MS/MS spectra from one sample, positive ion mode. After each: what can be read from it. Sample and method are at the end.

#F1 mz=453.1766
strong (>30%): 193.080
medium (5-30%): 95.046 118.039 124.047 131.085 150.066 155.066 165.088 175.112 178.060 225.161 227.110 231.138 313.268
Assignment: Candidate ion formulas, none certain: C23H25N4O6+ (score 0.52, explains 93%). If right, neutral C23H24N4O6, [M+H]+. Assuming C23H25N4O6+: fragments: 231.138 C15H19O2+, 193.080 C6H13N2O5+, 178.060 C8H8N3O2+, 175.112 C12H15O+, 165.088 C5H13N2O4+, 155.066 C3H11N2O5+, 150.066 C7H8N3O+, 131.085 C10H11+, 118.039 C6H4N3+. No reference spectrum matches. Elutes at 9.1 min.

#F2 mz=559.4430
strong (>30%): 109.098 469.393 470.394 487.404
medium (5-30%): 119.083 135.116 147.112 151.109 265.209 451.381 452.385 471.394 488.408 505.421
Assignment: Candidate ion formulas, none certain: C34H59N2O4+ (score 0.09, explains 90%). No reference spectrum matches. Elutes at 9.1 min.

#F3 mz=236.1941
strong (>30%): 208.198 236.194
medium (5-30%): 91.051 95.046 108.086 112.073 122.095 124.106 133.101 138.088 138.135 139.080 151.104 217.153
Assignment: Precursor loses CO to 208.198. No formula scored well. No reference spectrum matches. Elutes at 9.3 min.

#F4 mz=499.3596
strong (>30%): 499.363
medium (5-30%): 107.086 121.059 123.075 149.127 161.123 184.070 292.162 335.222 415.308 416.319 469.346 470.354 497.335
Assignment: Precursor loses CH2O to 469.346. Fragments with one fitting formula: 107.086 C8H11+. No formula scored well. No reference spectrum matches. Elutes at 9.3 min.

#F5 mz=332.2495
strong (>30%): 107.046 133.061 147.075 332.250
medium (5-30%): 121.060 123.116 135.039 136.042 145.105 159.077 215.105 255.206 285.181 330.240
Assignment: Fragments with one fitting formula: 147.075 C5H11N2O3+. No formula scored well. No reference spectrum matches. Elutes at 9.3 min.

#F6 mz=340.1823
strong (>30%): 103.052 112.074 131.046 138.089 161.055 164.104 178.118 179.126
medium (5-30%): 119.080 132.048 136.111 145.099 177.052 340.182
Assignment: Fragments with one fitting formula: 119.080 C4H11N2O2+. No formula scored well. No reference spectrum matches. Elutes at 9.3 min.

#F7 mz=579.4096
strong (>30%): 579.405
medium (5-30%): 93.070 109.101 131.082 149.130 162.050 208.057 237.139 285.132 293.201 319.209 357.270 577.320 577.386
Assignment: Fragments with one fitting formula: 93.070 C7H9+. No formula scored well. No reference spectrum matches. Elutes at 9.4 min.

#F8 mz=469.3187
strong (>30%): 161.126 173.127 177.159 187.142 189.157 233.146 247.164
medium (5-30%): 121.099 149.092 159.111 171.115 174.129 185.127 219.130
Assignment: No formula scored well. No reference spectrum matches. Elutes at 9.4 min.

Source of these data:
Sample origin: Homo sapiens
MS platform: maXis
Study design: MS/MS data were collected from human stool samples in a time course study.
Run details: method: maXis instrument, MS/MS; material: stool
Title: Human Stool Study from Human Stool
